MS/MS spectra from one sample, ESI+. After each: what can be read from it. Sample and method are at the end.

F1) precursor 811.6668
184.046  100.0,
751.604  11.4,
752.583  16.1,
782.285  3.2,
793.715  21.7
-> Tentative composition C47H92N2O6P+. This scan alone may not settle the call. Much of the strong signal is not assigned to this ion. RT 1346 s.

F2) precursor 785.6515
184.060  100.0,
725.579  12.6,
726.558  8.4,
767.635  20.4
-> Tentative composition C45H90N2O6P+. RT 1342 s.

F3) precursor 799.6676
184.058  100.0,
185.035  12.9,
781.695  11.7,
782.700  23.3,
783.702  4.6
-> Tentative composition C46H92N2O6P+. This scan alone may not settle the call. Much of the strong signal is not assigned to this ion. RT 1343 s.

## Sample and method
Species: Homo sapiens
Preparation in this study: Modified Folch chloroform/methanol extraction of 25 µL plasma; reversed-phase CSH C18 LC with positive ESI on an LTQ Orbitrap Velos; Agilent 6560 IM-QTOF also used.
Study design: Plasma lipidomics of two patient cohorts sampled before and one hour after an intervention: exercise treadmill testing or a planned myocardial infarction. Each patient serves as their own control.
Material: plasma
Extract: modified Folch chloroform/methanol
Method: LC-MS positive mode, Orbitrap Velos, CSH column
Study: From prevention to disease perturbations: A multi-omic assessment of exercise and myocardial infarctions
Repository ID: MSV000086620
